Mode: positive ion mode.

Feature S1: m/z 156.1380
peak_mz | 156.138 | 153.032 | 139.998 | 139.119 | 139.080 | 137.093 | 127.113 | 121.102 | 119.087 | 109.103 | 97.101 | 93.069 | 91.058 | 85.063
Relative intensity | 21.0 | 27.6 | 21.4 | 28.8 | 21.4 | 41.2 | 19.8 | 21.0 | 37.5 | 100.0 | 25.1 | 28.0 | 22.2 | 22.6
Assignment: Tentative composition C9H18NO+. RT = 3.6 min

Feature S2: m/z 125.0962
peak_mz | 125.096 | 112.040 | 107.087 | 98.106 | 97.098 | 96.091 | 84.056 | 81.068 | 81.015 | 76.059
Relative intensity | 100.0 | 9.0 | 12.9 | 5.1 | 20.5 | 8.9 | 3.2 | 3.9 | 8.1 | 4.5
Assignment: Tentative composition C8H13O+. RT = 3.7 min

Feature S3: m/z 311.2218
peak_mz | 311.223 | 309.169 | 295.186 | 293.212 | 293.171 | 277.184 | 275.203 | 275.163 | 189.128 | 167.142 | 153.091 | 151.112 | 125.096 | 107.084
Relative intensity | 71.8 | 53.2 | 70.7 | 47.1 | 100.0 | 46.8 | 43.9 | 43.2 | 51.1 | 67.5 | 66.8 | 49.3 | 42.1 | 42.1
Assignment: Tentative composition C18H31O4+. RT = 3.7 min

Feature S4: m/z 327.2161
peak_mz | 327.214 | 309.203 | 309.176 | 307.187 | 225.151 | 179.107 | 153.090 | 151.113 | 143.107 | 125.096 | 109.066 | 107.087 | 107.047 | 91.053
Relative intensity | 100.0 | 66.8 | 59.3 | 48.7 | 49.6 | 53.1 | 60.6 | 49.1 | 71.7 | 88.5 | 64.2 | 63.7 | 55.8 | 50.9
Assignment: Tentative composition C18H31O5+. RT = 3.7 min

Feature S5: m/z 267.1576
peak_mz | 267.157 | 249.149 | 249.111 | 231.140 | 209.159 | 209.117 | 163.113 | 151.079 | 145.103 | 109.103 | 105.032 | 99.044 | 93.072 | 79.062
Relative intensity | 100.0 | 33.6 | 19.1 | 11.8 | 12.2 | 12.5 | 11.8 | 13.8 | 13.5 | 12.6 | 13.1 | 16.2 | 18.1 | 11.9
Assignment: Tentative composition C15H23O4+. RT = 3.7 min

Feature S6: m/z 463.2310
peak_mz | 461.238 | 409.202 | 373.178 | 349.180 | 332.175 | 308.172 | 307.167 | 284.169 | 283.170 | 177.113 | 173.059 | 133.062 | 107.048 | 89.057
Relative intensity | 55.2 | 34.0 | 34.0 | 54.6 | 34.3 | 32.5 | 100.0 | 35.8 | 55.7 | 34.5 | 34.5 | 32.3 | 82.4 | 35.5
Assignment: Tentative composition C25H35O8+. This scan alone may not settle the call. Some main peaks are unassigned, so the spectrum may be mixed. RT = 3.8 min

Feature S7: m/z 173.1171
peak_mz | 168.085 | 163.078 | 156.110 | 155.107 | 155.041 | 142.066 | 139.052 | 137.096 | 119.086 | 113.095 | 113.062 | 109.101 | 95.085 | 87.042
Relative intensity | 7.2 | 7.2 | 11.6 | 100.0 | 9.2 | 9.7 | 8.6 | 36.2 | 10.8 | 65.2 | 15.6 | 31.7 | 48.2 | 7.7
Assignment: Likely formula C9H16O3 ([M+H]+, ion C9H17O3+). Estimated probability 0.89. RT = 3.8 min.
Peak formulas, by exact mass: 95.085 C7H11+ (loss of C2H6O3); 109.101 C8H13+ (loss of CH2O2 + H2O); 113.095 C7H13O+ (loss of C2H4O2); 119.086 C9H11+ (loss of 3 H2O); 137.096 C9H13O+ (loss of 2 H2O); 155.107 C9H15O2+ (loss of H2O)

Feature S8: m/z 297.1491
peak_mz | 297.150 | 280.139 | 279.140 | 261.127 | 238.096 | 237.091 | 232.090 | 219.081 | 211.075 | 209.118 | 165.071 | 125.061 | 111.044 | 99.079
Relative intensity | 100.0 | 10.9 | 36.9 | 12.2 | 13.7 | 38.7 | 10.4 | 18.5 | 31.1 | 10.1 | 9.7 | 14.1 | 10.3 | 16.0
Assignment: Tentative composition C19H21O3+. RT = 4.1 min

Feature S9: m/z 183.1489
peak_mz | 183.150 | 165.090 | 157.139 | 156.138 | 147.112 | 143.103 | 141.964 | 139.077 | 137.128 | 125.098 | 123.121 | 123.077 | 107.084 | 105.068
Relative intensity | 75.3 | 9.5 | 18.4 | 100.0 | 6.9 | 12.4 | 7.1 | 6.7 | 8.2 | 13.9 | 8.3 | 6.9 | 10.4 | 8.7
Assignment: Likely formula C10H18N2O ([M+H]+, ion C10H19N2O+). This scan alone may not settle the call. Estimated probability 0.71. RT = 4.1 min.
Peak formulas, by exact mass: 156.138 C9H18NO+ (loss of HCN); 183.150 C10H19N2O+ (precursor)

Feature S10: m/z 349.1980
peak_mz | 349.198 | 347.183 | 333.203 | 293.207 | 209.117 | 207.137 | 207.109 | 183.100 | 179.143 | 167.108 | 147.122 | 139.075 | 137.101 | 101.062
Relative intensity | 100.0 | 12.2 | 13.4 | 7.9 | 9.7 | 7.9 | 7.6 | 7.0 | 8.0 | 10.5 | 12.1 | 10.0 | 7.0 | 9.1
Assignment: Tentative composition C18H30NaO5+. This ion alone may not settle the call. RT = 4.3 min

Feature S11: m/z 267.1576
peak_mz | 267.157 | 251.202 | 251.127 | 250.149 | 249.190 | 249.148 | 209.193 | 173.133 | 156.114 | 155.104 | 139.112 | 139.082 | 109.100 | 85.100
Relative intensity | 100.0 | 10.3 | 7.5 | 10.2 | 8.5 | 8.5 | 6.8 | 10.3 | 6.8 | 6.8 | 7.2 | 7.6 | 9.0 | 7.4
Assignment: Tentative composition C15H23O4+. RT = 4.3 min

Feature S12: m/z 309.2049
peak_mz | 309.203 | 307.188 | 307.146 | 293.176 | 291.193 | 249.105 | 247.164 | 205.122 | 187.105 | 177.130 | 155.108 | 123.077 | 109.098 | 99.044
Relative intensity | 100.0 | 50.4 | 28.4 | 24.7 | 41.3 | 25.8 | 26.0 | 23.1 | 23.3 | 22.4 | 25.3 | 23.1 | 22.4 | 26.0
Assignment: Tentative composition C18H29O4+. This scan alone may not settle the call. RT = 4.3 min

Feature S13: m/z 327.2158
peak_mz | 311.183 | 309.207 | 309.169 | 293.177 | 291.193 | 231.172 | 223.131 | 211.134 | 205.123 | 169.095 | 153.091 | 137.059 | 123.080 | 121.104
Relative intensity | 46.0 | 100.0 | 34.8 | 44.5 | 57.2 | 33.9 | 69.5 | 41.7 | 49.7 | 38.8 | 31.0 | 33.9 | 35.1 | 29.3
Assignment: Tentative composition C18H31O5+. RT = 4.4 min

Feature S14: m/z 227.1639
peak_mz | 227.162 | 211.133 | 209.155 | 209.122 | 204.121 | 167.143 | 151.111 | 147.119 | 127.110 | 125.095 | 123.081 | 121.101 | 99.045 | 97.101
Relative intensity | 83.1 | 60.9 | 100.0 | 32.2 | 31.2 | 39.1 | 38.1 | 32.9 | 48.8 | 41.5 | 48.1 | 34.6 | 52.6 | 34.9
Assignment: The ion is C13H23O3+. Some main peaks are unassigned, so the spectrum may be mixed. RT = 4.4 min

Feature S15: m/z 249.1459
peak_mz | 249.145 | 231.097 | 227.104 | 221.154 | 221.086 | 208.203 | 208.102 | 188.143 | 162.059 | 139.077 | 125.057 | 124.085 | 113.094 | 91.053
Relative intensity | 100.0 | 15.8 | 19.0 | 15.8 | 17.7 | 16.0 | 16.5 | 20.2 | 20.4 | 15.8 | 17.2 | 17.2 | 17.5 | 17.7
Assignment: The ion is C13H22NaO3+. This ion alone may not settle the call. RT = 4.5 min

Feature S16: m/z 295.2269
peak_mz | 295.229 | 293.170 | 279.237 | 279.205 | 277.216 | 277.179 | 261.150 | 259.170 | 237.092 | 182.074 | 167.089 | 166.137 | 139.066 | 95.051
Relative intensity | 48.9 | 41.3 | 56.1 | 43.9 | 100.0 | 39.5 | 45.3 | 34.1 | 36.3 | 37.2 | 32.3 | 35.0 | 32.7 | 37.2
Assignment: Tentative composition C18H31O3+. Some main peaks are unassigned, so the spectrum may be mixed. RT = 4.5 min

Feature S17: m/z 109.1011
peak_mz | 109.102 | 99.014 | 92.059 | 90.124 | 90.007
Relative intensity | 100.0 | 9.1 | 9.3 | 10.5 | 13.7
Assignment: Tentative composition C8H13+. May be an in-source fragment. RT = 4.6 min

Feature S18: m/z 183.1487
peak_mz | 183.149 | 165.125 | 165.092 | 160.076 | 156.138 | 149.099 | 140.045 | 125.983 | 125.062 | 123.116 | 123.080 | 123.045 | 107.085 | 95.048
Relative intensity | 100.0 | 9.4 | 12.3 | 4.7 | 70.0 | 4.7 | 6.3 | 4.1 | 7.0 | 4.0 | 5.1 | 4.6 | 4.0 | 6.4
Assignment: Likely formula C10H18N2O ([M+H]+, ion C10H19N2O+). Estimated probability 0.77. RT = 4.7 min.
Peak formulas, by exact mass: 95.048 C6H7O+ (loss of C4H12N2); 107.085 C8H11+ (loss of C2H8N2O); 123.080 C8H11O+ (loss of C2H8N2); 123.116 C9H15+ (loss of CH4N2O); 156.138 C9H18NO+ (loss of HCN); 183.149 C10H19N2O+ (precursor)

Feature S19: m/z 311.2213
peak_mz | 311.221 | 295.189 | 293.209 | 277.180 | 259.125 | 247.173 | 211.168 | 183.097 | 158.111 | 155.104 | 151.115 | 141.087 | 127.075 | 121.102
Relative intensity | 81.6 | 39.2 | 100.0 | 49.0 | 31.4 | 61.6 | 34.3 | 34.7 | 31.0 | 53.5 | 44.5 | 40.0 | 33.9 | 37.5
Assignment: Tentative composition C18H31O4+. RT = 4.7 min

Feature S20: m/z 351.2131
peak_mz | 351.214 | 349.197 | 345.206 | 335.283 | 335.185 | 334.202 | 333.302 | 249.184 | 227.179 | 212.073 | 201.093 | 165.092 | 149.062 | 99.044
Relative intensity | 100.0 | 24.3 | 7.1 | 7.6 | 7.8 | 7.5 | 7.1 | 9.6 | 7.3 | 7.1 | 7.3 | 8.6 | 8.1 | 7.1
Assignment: Tentative composition C18H32NaO5+. This ion alone may not settle the call. RT = 4.7 min

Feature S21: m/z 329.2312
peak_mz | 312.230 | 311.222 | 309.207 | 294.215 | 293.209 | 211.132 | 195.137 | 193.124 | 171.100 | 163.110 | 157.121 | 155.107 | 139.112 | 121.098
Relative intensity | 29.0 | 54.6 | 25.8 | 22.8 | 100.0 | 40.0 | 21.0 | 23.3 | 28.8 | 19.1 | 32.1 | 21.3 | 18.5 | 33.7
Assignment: Tentative composition C18H33O5+. Estimated probability 0.81. RT = 4.7 min.
Peak formulas, by exact mass: 139.112 C9H15O+; 155.107 C9H15O2+; 157.121 C9H17O2+; 171.100 C9H15O3+; 195.137 C12H19O2+; 211.132 C12H19O3+; 293.209 C18H29O3+ (loss of 2 H2O); 311.222 C18H31O4+ (loss of H2O)

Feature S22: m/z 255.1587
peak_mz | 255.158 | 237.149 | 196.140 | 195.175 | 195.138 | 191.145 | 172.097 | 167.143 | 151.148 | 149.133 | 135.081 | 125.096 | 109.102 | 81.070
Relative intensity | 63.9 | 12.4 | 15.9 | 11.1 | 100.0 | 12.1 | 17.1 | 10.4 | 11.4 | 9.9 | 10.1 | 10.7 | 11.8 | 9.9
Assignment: Tentative composition C14H23O4+. This scan alone may not settle the call. Estimated probability 0.76. RT = 4.8 min.
Peak formulas, by exact mass: 81.070 C6H9+; 109.102 C8H13+; 125.096 C8H13O+; 135.081 C9H11O+; 149.133 C11H17+; 151.148 C11H19+; 167.143 C11H19O+ (loss of C3H4O3); 195.138 C12H19O2+ (loss of C2H4O2); 237.149 C14H21O3+ (loss of H2O); 255.158 C14H23O4+ (precursor)

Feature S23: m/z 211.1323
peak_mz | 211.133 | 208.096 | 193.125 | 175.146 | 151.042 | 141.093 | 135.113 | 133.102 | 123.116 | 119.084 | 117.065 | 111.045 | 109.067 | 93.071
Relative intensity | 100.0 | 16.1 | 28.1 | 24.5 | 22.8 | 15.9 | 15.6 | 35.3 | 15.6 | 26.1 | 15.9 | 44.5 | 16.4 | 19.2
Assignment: Tentative composition C12H19O3+. RT = 4.8 min

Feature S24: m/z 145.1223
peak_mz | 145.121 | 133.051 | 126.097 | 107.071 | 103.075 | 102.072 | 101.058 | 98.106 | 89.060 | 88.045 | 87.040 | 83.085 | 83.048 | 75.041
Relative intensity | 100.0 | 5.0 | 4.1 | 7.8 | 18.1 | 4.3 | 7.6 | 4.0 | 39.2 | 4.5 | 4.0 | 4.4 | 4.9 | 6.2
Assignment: Likely formula C8H16O2 ([M+H]+, ion C8H17O2+). Estimated probability 0.83. RT = 4.9 min.
Peak formulas, by exact mass: 83.048 C5H7O+ (loss of C3H10O); 83.085 C6H11+ (loss of C2H6O2); 103.075 C5H11O2+ (loss of C3H6); 145.121 C8H17O2+ (precursor)
Candidates for C8H16O2 [M+H]+, with the chance of each: 0.39 octanoate, CCCCCCCC(=O)O; 0.15 Methyl heptanoate, CCCCCCC(=O)OC; 0.11 Hexyl acetate, CCCCCCOC(C)=O; 0.35 not listed

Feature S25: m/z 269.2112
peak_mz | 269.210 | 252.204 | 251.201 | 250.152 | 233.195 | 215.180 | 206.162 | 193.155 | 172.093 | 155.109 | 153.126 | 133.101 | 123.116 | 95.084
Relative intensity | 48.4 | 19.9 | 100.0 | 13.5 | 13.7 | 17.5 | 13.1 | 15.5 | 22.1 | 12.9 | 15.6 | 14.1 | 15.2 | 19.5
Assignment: Tentative composition C16H29O3+. RT = 4.9 min

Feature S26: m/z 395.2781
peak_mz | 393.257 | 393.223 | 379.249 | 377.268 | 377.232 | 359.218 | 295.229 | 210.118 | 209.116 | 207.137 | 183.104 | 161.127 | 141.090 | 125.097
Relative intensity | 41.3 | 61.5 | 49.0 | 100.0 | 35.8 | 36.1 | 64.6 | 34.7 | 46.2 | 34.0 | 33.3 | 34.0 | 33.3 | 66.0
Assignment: Tentative composition C23H39O5+. This scan alone may not settle the call. Some main peaks are unassigned, so the spectrum may be mixed. RT = 4.9 min

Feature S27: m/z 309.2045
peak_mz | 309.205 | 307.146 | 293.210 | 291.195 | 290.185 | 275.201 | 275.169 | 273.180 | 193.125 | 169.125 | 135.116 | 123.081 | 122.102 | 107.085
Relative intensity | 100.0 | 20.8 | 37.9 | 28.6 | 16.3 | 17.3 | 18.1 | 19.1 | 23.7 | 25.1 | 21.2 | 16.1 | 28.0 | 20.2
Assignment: Tentative composition C18H29O4+. This scan alone may not settle the call. RT = 4.9 min

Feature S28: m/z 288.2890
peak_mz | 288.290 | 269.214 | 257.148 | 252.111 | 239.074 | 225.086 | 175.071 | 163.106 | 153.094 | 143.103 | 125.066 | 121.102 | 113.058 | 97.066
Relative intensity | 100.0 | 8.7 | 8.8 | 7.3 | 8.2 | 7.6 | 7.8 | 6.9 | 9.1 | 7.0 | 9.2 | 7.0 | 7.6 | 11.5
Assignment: Tentative composition C17H38NO2+. This scan alone may not settle the call. RT = 5.0 min

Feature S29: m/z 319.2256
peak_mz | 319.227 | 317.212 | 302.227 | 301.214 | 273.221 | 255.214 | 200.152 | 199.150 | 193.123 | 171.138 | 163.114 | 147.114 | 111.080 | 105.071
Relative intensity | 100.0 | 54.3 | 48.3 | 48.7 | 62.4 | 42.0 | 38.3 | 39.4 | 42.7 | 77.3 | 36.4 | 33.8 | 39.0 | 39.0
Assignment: Tentative composition C20H31O3+. RT = 5.1 min

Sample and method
Source given for the study: environmental samples
Instrument: maXis
Setting: houses along an urbanization gradient, Amazon
Material: house surface swab
Dataset: Amazon urbanization - housing analysis
